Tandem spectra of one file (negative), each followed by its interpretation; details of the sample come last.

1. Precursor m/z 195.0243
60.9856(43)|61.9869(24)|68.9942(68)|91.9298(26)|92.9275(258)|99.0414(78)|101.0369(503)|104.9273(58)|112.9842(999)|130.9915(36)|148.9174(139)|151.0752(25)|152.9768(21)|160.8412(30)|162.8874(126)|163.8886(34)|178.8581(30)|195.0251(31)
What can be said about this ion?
Likely inorganic or metal-containing ion. (p = 0.80) The spectrum may be mixed. RT 27.7 min. Energy setting: 21.5.

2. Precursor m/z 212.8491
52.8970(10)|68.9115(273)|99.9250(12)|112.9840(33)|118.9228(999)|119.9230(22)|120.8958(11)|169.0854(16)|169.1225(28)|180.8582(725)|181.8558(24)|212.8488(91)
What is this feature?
Likely inorganic or metal-containing ion. (p = 0.80) The spectrum may be mixed. RT 27.7 min. Energy setting: 21.5.

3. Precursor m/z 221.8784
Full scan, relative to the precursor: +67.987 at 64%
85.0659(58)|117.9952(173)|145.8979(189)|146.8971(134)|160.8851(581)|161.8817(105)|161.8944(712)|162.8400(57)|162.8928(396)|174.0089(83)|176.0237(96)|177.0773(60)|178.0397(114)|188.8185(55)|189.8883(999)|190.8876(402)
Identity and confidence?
Likely inorganic or metal-containing ion. (p = 0.80). RT 27.7 min. Energy setting: 21.5.

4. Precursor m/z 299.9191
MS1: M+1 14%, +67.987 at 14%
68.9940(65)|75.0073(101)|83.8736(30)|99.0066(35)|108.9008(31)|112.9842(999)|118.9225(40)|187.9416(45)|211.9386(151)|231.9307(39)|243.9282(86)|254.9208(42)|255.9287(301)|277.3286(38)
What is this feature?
Likely inorganic or metal-containing ion. (p = 0.80). RT 27.7 min. Energy setting: 21.5.

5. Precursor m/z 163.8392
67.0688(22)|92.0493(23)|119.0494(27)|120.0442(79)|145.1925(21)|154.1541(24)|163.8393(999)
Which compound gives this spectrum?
Likely inorganic or metal-containing ion. This scan alone may not settle the call. (p = 0.78). RT 27.7 min. Energy setting: 21.5.

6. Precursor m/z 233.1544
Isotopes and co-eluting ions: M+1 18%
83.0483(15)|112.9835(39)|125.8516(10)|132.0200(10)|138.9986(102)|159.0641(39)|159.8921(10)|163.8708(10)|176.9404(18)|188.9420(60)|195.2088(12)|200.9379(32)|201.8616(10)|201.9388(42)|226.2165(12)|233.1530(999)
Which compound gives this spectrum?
Likely inorganic or metal-containing ion. This scan alone may not settle the call. (p = 0.78). RT 27.7 min. Energy setting: 21.5.

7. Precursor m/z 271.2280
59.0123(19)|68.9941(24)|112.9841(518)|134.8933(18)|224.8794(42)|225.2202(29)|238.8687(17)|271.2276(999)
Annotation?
Tentative composition C16H31O3-. This scan alone may not settle the call. The spectrum may be mixed. RT 27.7 min. Energy setting: 21.5.

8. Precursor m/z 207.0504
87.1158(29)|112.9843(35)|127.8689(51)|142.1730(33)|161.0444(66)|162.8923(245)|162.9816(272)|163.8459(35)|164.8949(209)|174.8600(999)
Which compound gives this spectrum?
Likely inorganic or metal-containing ion. (p = 0.80) The spectrum may be mixed. RT 27.7 min. Energy setting: 21.5.

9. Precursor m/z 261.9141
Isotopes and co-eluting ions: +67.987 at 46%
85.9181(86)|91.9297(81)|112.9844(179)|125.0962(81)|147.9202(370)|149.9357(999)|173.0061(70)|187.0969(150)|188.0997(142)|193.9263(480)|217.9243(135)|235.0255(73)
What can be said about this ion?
Likely inorganic or metal-containing ion. (p = 0.80). RT 27.7 min. Energy setting: 21.5.

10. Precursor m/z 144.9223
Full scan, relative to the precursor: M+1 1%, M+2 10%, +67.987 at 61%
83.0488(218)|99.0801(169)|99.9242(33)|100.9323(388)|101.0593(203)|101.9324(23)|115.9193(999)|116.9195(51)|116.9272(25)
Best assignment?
Likely inorganic or metal-containing ion. (p = 0.80). RT 27.7 min. Energy setting: 21.5.

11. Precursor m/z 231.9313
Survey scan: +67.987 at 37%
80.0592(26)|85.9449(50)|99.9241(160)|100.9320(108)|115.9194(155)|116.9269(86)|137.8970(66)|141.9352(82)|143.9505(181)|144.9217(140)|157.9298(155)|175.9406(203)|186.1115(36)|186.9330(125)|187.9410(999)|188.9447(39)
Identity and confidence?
Likely inorganic or metal-containing ion. (p = 0.80). RT 27.7 min. Energy setting: 21.5.

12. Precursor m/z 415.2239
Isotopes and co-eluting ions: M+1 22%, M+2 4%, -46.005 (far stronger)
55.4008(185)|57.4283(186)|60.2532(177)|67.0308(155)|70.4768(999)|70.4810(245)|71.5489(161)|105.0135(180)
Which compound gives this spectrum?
Tentative composition C23H31N2O5-. Another ion of the same compound would help confirm this. Some main peaks are unassigned, so the spectrum may be mixed. RT 27.7 min. Energy setting: 21.5.

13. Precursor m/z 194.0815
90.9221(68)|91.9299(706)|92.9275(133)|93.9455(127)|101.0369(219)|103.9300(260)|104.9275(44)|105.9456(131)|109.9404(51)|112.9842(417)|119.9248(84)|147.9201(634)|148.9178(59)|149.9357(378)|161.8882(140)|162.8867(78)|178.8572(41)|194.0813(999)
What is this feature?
Likely inorganic or metal-containing ion. (p = 0.80) The spectrum may be mixed. RT 27.7 min. Energy setting: 21.5.

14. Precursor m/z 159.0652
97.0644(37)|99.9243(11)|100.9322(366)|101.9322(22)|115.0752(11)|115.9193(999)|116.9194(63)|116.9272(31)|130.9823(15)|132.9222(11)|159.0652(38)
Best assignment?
Likely inorganic or metal-containing ion. (p = 0.80) The spectrum may be mixed. RT 27.7 min. Energy setting: 21.5.

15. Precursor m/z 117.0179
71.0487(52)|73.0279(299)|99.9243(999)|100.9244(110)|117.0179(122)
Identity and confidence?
Likely inorganic or metal-containing ion. (p = 0.80) The spectrum may be mixed. RT 27.8 min. Energy setting: 21.5.

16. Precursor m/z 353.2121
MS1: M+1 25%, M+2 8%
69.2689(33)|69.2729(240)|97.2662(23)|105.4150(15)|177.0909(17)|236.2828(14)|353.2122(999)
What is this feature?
Tentative composition C23H29O3-. This scan alone may not settle the call. RT 27.8 min. Energy setting: 21.5.

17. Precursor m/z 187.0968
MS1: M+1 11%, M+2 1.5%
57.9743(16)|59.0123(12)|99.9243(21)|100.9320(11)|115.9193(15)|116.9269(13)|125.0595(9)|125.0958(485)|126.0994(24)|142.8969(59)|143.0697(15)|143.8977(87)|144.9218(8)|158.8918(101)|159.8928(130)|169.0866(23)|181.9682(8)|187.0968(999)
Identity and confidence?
Likely inorganic or metal-containing ion. This scan alone may not settle the call. (p = 0.78). RT 27.8 min. Energy setting: 21.5.

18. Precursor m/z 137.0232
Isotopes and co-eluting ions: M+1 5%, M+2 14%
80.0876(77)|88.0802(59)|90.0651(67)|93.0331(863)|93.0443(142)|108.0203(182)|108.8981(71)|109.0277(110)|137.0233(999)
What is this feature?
Losses from the precursor: CO to 109.0277, CO2 to 93.0331. RT 27.8 min. Energy setting: 21.5.

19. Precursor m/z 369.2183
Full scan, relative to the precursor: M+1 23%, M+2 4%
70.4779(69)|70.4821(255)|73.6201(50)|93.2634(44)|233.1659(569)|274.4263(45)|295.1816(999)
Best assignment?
Tentative composition C22H29N2O3-. (p = 0.70). RT 27.8 min. Energy setting: 21.5.
Peak assignments: 233.1659 C14H21N2O- (C8H8O2 lost); 295.1816 C19H23N2O- (C3H6O2 lost)

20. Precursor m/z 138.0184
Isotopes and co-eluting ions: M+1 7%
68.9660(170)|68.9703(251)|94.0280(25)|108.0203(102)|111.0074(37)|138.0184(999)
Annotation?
Likely inorganic or metal-containing ion. (p = 0.80). RT 27.8 min. Energy setting: 21.5.

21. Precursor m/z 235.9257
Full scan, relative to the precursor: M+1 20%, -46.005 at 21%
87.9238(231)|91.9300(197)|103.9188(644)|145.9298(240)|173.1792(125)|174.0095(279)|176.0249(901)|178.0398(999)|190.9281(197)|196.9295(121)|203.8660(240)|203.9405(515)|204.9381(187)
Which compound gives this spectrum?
Likely inorganic or metal-containing ion. (p = 0.80). RT 27.8 min. Energy setting: 21.5.

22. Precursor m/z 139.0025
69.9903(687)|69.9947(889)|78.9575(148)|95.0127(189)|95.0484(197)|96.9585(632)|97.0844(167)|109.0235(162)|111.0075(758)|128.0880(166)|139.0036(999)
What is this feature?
Likely inorganic or metal-containing ion. This scan alone may not settle the call. (p = 0.78). RT 27.8 min. Energy setting: 21.5.

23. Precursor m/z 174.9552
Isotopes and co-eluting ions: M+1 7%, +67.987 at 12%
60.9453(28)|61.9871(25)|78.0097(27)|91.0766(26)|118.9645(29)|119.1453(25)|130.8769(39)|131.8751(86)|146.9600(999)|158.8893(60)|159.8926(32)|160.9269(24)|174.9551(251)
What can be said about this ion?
Likely inorganic or metal-containing ion. (p = 0.80). RT 27.9 min. Energy setting: 21.5.

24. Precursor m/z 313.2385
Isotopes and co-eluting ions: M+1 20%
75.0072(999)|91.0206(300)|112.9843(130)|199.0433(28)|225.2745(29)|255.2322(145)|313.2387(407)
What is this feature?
C18H33O4-; most likely C18H34O4 as [M-H]-. No structure assigned. Some main peaks are unassigned, so the spectrum may be mixed. RT 27.9 min. Energy setting: 21.5.

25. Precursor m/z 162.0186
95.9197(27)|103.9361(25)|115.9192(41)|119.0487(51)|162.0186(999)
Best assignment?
Likely inorganic or metal-containing ion. (p = 0.65). RT 27.9 min. Energy setting: 21.5.

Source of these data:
Organism: Solanum lycopersicum
Instrument: Thermo Q Exactive Plus Orbitrap
Sample metadata: method: C30 reversed phase, negative mode; strain: Moneymaker; extract: isopropanol/chloroform/methanol lipid extraction; treatment: control (no waterlogging); material: roots; chromatography: Reversed phase; Thermo Accucore C30 (150 x 2.1mm,2.6um)
Study: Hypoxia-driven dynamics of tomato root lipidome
